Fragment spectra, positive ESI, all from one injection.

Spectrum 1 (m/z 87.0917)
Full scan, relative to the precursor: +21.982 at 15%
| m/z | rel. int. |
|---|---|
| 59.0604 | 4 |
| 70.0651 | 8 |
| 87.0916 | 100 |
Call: [M+H]+ of C4H10N2; a weak lead is Piperazine, C1CNCCN1 or something close to it. Estimated probability 0.52. Elutes at 724 s. CE 35.
Structure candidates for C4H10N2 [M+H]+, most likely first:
47% Piperazine, C1CNCCN1
53% something else
Peak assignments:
59.0604 C2H7N2+ loss of C2H4
70.0651 C4H8N+ loss of NH3
87.0916 C4H11N2+ (precursor)

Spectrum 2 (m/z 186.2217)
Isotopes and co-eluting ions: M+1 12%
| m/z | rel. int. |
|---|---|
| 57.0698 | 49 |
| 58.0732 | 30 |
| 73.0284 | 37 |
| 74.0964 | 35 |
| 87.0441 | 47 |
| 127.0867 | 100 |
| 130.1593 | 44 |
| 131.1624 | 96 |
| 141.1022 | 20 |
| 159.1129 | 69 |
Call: The ion is C12H28N+. Some main peaks are unassigned, so the spectrum may be mixed. Elutes at 724 s. CE 35.

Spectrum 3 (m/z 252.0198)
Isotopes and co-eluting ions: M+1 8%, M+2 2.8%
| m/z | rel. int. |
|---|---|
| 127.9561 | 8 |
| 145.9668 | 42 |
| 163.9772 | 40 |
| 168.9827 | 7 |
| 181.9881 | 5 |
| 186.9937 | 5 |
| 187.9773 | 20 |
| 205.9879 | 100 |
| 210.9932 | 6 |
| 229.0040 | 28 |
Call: Reads as inorganic or metal-containing ion. Estimated probability 0.80. Elutes at 724 s. CE 35.

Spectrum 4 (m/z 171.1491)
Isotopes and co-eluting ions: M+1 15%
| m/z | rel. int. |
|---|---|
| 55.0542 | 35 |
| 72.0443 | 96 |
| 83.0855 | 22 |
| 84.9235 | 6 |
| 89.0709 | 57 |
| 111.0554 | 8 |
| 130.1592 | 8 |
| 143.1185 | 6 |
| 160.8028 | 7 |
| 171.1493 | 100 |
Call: C9H19N2O+; most likely C9H18N2O as [M+H]+. No structure assigned. Estimated probability 0.87. Elutes at 724 s. CE 35.
Structure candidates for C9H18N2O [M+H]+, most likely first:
14% 3-Cyclohexyl-1,1-dimethylurea, CN(C)C(=O)NC1CCCCC1
86% something else
Peak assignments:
55.0542 C4H7+ loss of C5H12N2O
72.0443 C3H6NO+ loss of C6H13N
83.0855 C6H11+ loss of C3H8N2O
89.0709 C3H9N2O+ loss of C6H10
143.1185 C7H15N2O+ loss of C2H4
171.1493 C9H19N2O+ (precursor)

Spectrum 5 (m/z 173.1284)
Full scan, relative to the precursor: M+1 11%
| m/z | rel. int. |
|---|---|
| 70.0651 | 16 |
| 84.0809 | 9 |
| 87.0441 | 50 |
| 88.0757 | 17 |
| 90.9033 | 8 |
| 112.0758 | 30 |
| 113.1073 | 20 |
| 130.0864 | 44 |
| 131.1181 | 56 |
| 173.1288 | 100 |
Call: [M+H]+ of C8H16N2O2; a weak lead is 1-[4-(2-hydroxyethyl)piperazin-1-yl]ethanone, CC(=O)N1CCN(CCO)CC1 or something close to it. Estimated probability 0.51. Elutes at 724 s. CE 35.
Structure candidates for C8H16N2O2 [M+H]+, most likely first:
40% 1-[4-(2-hydroxyethyl)piperazin-1-yl]ethanone, CC(=O)N1CCN(CCO)CC1
11% 2-piperazin-1-ylethyl acetate, CC(=O)OCCN1CCNCC1
49% something else
Peak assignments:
70.0651 C4H8N+ loss of C4H9NO2
84.0809 C5H10N+ loss of C3H7NO2
87.0441 C4H7O2+ loss of C4H10N2
88.0757 C4H10NO+ loss of C4H7NO
112.0758 C6H10NO+ loss of C2H7NO
113.1073 C6H13N2+ loss of C2H4O2
130.0864 C6H12NO2+ loss of C2H5N
131.1181 C6H15N2O+ loss of C2H2O
173.1288 C8H17N2O2+ (precursor)

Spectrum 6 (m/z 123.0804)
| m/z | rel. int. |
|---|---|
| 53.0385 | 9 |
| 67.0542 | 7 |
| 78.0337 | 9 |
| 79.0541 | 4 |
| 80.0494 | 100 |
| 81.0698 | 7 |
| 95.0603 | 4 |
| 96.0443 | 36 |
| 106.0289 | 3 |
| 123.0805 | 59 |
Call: Ion formula probably C8H11O+. This scan alone may not settle the call. The spectrum may be mixed. Elutes at 725 s. CE 35.

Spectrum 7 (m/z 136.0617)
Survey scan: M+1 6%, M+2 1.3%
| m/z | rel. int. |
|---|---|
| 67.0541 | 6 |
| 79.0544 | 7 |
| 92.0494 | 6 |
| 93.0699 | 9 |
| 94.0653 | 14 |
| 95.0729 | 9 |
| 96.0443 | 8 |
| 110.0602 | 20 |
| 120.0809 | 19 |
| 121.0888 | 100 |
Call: The ion is C5H6N5+. This scan alone may not settle the call. Some main peaks are unassigned, so the spectrum may be mixed. Elutes at 725 s. CE 35.

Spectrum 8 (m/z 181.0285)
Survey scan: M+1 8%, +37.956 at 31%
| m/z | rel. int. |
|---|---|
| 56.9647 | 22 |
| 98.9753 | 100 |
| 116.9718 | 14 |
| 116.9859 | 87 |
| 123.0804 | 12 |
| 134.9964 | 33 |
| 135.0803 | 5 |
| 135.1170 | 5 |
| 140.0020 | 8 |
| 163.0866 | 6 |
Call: Reads as inorganic or metal-containing ion. Estimated probability 0.80. Elutes at 725 s. CE 35.

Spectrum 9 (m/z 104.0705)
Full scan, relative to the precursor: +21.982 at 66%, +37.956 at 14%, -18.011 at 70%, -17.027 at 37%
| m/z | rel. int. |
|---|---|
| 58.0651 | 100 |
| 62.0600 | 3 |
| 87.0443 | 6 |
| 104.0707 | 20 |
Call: C4H10NO2+; most likely C4H9NO2 as [M+H]+. No structure assigned. Likely class: Carboxylic acids and derivatives. Estimated probability 0.77. Elutes at 725 s. CE 35.
Structure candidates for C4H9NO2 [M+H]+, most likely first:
27% Dimethylglycine, CN(C)CC(=O)O
7% N-Ethylglycine, CCNCC(=O)O
4% 2-aminobutyric acid, CCC(N)C(=O)O
62% something else
Peak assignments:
58.0651 C3H8N+ loss of CH2O2
87.0443 C4H7O2+ loss of NH3
104.0707 C4H10NO2+ (precursor)

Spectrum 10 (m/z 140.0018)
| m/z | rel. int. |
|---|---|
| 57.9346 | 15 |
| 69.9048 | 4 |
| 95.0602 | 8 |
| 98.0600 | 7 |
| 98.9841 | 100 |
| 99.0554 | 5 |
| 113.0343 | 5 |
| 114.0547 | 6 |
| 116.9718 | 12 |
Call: Reads as inorganic or metal-containing ion. Estimated probability 0.80. Elutes at 725 s. CE 35.

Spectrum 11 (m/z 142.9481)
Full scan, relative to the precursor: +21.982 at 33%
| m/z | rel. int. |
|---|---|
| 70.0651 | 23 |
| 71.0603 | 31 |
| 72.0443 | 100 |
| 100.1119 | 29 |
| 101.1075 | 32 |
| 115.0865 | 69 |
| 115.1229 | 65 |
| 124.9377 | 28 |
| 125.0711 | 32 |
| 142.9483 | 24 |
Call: Losses from the precursor: H2O to 124.9377. No formula scored well. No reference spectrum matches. Elutes at 726 s. CE 35.

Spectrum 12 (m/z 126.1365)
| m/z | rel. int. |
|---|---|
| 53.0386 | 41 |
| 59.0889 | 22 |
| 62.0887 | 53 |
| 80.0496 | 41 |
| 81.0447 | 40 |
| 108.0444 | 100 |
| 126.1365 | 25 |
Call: No formula scored well. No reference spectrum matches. Elutes at 726 s. CE 35.

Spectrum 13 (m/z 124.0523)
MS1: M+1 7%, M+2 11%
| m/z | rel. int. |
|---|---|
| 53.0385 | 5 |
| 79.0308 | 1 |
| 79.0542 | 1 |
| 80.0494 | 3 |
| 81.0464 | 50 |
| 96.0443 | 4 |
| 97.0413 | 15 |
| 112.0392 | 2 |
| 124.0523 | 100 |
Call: Losses from the precursor: HCN to 97.0413, HNCO to 81.0464. Fragments with one fitting formula: 96.0443 C5H6NO+, 80.0494 C5H6N+, 53.0385 C4H5+. Formula candidates: C3H11NO2P+ (score 0.11, explains 60%). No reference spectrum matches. Elutes at 727 s. CE 35.

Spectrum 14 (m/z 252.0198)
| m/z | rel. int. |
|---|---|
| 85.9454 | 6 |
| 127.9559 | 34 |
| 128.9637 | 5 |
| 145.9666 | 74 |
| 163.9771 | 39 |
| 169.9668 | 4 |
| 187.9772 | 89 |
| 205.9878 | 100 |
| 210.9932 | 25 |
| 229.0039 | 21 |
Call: Reads as inorganic or metal-containing ion. Estimated probability 0.80. Elutes at 728 s. CE 35.

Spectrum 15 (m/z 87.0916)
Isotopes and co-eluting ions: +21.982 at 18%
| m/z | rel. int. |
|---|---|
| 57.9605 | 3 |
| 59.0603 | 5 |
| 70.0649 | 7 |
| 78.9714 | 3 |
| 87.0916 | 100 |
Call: C4H11N2+; most likely C4H10N2 as [M+H]+. No structure assigned. Estimated probability 0.88. Elutes at 729 s. CE 35.
Structure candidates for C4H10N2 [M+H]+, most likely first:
22% 2-methylcyclopropane-1,1-diamine, CC1CC1(N)N
7% 1,3-dimethylaziridin-2-amine, CC1C(N)N1C
5% but-1-ene-1,2-diamine, CCC(N)=CN
66% something else
Peak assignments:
59.0603 C2H7N2+ loss of C2H4
70.0649 C4H8N+ loss of NH3
87.0916 C4H11N2+ (precursor)

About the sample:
Organism: Homo sapiens
Mass spectrometer: Thermo Orbitrap Fusion Lumos Tribrid
This injection: material: pre-infusion CD19 CAR-T cells; method: HILIC positive mode; clinical group: leukemia; sample source: CAR-T cells; outcome: Short term responders
Data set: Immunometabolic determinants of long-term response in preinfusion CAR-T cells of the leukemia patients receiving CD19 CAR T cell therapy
